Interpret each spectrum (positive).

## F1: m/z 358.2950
strong (>30%): 67.0549 [C5H7+] 84.0448 [C4H6NO+] 89.0600 103.0394 [C4H7O3+] 109.1013 [C8H13+] 119.0854 [C9H11+] 137.0960 [C9H13O+] 166.1228 [C10H16NO+] 184.1335 [C10H18NO2+] 220.1325 230.1386 [C11H20NO4+] 270.1309 277.1545
medium (5-30%): 323.1600
ID: Best ion formula, uncertain: C20H40NO4+. RT 2.8 min.

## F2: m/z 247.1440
strong (>30%): 85.0289 [C4H5O2+] 86.0323 124.0870
medium (5-30%): 57.0341 [C3H5O+] 60.0815 [C3H10N+] 67.0549 [C5H7+] 81.0703 [C6H9+] 91.0544 [C7H7+] 93.0703 [C7H9+] 95.0860 [C7H11+] 107.0856 [C8H11+] 121.1010 [C9H13+] 135.1163 [C10H15+] 188.0710 [C11H10NO2+ (loss of C3H9N)]
ID: Best ion formula, uncertain: C14H19N2O2+. RT 2.2 min.

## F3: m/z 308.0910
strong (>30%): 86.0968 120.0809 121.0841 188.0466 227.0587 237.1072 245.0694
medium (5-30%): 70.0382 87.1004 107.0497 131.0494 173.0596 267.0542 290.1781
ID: Low-mass fragments fit 120.0809 C8H10N+, 86.0968 C5H12N+. Commonly read as 120.0809 (phenylalanine immonium), 86.0968 (leucine or isoleucine immonium), though other structures fit. Tentative formulas, best first: C10H18N3O6S+ (score 0.12, explains 85%). RT 3.8 min.

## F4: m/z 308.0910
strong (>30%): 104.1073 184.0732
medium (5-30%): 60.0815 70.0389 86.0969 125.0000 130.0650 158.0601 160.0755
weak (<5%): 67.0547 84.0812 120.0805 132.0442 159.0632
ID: Low-mass fragments fit 104.1073 C5H14NO+, 86.0969 C5H12N+, 70.0389 C2H4N3+, 60.0815 C3H10N+. Commonly read as 104.1073 (choline), though other structures fit. Tentative formulas, best first: C13H15ClN5O2+ (score 0.32, explains 94%); C10H18N3O6S+ (score 0.10, explains 92%). RT 3.3 min.

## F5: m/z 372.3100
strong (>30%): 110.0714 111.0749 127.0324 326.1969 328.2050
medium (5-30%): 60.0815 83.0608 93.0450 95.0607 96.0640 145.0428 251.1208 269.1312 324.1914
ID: Ion formula C21H42NO4+; adduct and structure open. A better scan would help confirm this. RT 2.6 min.

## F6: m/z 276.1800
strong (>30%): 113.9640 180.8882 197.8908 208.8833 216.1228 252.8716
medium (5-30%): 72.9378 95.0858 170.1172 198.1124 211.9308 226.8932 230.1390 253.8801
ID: Likely inorganic or metal-containing ion. A better scan would help confirm this. RT 1.6 min.

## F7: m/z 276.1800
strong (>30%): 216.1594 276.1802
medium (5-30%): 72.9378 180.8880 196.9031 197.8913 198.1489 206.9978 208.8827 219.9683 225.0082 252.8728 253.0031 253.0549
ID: C13H26NO5+; most likely C13H25NO5 as [M+H]+. No structure assigned. RT 2.7 min.

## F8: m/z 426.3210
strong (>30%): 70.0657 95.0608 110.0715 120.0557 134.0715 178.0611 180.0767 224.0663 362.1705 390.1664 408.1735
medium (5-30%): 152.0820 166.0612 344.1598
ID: Low-mass fragments fit 95.0608 C5H7N2+, 70.0657 C4H8N+. Commonly read as 70.0657 (proline immonium), though other structures fit. RT 3.1 min.

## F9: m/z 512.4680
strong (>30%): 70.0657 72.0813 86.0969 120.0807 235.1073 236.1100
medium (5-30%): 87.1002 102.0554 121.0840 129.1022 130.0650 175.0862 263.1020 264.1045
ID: Low-mass fragments fit 102.0554 C4H8NO2+, 86.0969 C5H12N+, 72.0813 C4H10N+, 70.0657 C4H8N+. Commonly read as 70.0657 (proline immonium), though other structures fit. RT 3.2 min.

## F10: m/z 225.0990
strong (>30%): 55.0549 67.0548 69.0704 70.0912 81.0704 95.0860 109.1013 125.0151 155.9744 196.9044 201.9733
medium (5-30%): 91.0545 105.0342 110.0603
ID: Low-mass fragments fit 109.1013 C8H13+, 95.0860 C7H11+, 91.0545 C7H7+, 81.0704 C6H9+, 69.0704 C5H9+, 67.0548 C5H7+, 55.0549 C4H7+. Commonly read as 91.0545 (benzyl or tropylium), though other structures fit. RT 1.5 min.

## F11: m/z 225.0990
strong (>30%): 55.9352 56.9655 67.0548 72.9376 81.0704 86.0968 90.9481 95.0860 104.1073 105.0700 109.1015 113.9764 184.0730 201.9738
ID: Low-mass fragments fit 109.1015 C8H13+, 105.0700 C8H9+, 104.1073 C5H14NO+, 95.0860 C7H11+, 86.0968 C5H12N+, 81.0704 C6H9+, 67.0548 C5H7+. Commonly read as 104.1073 (choline), though other structures fit. Tentative formulas, best first: C9H13N4O3+ (score 0.17, explains 59%). RT 3.3 min.

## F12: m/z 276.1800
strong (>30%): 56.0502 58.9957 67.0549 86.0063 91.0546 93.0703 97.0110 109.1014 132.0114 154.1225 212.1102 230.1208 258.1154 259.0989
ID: Ion formula C13H26NO5+; adduct and structure open. A better scan would help confirm this. RT 3.3 min.

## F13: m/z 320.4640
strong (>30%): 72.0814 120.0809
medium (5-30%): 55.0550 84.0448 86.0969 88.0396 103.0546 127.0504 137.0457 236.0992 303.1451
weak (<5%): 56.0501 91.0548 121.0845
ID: Low-mass fragments fit 120.0809 C8H10N+, 103.0546 C8H7+, 88.0396 C3H6NO2+, 86.0969 C5H12N+, 84.0448 C4H6NO+, 72.0814 C4H10N+, 55.0550 C4H7+. Commonly read as 120.0809 (phenylalanine immonium), though other structures fit. RT 3.5 min.

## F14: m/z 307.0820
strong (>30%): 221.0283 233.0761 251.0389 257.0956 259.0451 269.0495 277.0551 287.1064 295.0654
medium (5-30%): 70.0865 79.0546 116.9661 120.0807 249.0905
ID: Best ion formula, uncertain: C16H11N4O3+. The call may need more than this one scan. Much of the strong signal is not assigned to this ion. RT 3.7 min.

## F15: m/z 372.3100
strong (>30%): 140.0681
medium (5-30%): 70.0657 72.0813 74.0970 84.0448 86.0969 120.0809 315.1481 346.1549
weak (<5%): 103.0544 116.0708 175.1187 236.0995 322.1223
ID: Best ion formula, uncertain: C21H42NO4+. A better scan would help confirm this. Much of the strong signal is not assigned to this ion. RT 3.1 min.

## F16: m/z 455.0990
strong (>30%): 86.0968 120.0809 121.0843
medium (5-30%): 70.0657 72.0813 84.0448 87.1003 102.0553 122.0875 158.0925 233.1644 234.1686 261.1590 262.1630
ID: Low-mass fragments fit 120.0809 C8H10N+, 102.0553 C4H8NO2+, 86.0968 C5H12N+, 84.0448 C4H6NO+, 72.0813 C4H10N+, 70.0657 C4H8N+. Commonly read as 120.0809 (phenylalanine immonium), 70.0657 (proline immonium), though other structures fit. RT 2.9 min.

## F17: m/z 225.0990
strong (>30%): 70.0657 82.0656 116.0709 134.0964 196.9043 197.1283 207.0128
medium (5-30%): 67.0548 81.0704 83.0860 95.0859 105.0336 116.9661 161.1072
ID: Low-mass fragments fit 116.0709 C5H10NO2+, 95.0859 C7H11+, 83.0860 C6H11+, 82.0656 C5H8N+, 81.0704 C6H9+, 70.0657 C4H8N+, 67.0548 C5H7+. Commonly read as 70.0657 (proline immonium), though other structures fit. RT 2.1 min.

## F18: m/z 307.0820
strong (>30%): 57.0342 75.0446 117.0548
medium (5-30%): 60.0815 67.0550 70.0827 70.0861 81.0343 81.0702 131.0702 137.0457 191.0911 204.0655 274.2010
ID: Best ion formula, uncertain: C16H11N4O3+. The call may need more than this one scan. RT 2.6 min.

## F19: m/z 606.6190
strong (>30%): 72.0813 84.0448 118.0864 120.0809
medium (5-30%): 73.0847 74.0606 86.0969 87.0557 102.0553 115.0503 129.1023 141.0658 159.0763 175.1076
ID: Low-mass fragments fit 120.0809 C8H10N+, 118.0864 C5H12NO2+, 102.0553 C4H8NO2+, 87.0557 C3H7N2O+, 86.0969 C5H12N+, 84.0448 C4H6NO+, 74.0606 C3H8NO+, 72.0813 C4H10N+. Commonly read as 120.0809 (phenylalanine immonium), 86.0969 (leucine or isoleucine immonium), 84.0448 (glutamate or glutamine fragment), though other structures fit. Tentative formulas, best first: C40H80NO2+ (score 0.49, explains 52%). RT 3.6 min.

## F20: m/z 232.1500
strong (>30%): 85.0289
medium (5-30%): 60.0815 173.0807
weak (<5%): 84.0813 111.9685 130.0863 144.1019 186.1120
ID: Low-mass fragments fit 60.0815 C3H10N+. RT 0.9 min.

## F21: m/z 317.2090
strong (>30%): 81.0340 [C5H5O+] 82.0656 [C5H8N+] 84.0449 [C4H6NO+] 84.0810 [C5H10N+] 91.0543 [C7H7+] 97.0287 [C5H5O2+] 114.0551 [C5H8NO2+] 128.0706 [C6H10NO2+] 130.0499 [C5H8NO3+] 197.1174 [C11H17O3+] 209.1172 [C12H17O3+] 281.1410
medium (5-30%): 70.0655 [C4H8N+] 129.0658 [C5H9N2O2+]
ID: Best ion formula, uncertain: C15H29N2O5+. RT 3.1 min.

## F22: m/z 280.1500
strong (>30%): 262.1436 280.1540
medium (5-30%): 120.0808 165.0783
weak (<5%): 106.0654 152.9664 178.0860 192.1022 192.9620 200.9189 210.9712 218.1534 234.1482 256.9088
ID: Likely inorganic or metal-containing ion. A better scan would help confirm this. RT 3.0 min.

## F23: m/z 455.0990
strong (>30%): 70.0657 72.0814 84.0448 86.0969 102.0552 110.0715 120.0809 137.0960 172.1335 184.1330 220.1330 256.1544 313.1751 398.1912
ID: Low-mass fragments fit 120.0809 C8H10N+, 102.0552 C4H8NO2+, 86.0969 C5H12N+, 84.0448 C4H6NO+, 72.0814 C4H10N+, 70.0657 C4H8N+. Commonly read as 120.0809 (phenylalanine immonium), 86.0969 (leucine or isoleucine immonium), 84.0448 (glutamate or glutamine fragment), though other structures fit. RT 3.3 min.

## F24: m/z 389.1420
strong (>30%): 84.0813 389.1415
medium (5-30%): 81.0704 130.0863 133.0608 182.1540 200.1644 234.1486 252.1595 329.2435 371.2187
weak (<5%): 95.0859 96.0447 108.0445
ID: Low-mass fragments fit 95.0859 C7H11+, 84.0813 C5H10N+, 81.0704 C6H9+. Commonly read as 84.0813 (lysine or pipecolate immonium), though other structures fit. RT 3.3 min.

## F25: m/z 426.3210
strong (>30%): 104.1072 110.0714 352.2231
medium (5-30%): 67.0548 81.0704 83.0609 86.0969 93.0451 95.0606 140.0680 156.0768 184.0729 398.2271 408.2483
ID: Low-mass fragments fit 104.1072 C5H14NO+, 95.0606 C5H7N2+, 86.0969 C5H12N+, 83.0609 C4H7N2+, 81.0704 C6H9+, 67.0548 C5H7+. Commonly read as 104.1072 (choline), though other structures fit. RT 3.7 min.

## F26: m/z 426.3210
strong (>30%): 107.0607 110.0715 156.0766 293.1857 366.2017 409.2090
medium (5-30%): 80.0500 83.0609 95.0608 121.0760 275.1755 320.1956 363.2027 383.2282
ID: Best ion formula, uncertain: C24H44NO5+. RT 2.4 min.

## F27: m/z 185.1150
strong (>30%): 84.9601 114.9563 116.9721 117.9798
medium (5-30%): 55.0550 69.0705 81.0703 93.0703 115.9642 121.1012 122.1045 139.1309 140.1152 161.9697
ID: Likely inorganic or metal-containing ion. A better scan would help confirm this. RT 3.7 min.

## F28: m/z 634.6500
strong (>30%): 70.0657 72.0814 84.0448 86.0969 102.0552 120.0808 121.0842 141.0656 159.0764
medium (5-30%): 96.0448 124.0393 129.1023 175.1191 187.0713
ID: Low-mass fragments fit 120.0808 C8H10N+, 102.0552 C4H8NO2+, 86.0969 C5H12N+, 84.0448 C4H6NO+, 72.0814 C4H10N+, 70.0657 C4H8N+. Commonly read as 120.0808 (phenylalanine immonium), 86.0969 (leucine or isoleucine immonium), 84.0448 (glutamate or glutamine fragment), though other structures fit. Tentative formulas, best first: C42H84NO2+ (score 0.48, explains 51%). RT 3.2 min.

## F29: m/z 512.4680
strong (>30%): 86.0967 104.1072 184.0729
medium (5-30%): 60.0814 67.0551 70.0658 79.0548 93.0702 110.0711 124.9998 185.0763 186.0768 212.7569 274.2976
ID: Low-mass fragments fit 104.1072 C5H14NO+, 93.0702 C7H9+, 86.0967 C5H12N+, 79.0548 C6H7+, 70.0658 C4H8N+, 67.0551 C5H7+, 60.0814 C3H10N+. Commonly read as 104.1072 (choline), though other structures fit. RT 3.9 min.

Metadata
Organism or sample type: Papio
Mass spectrometer: Q Exactive
Preparation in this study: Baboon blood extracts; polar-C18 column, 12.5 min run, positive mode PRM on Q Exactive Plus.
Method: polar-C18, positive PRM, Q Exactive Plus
Material: blood
Project: Massive UTEP BB Pos PRM 04192019
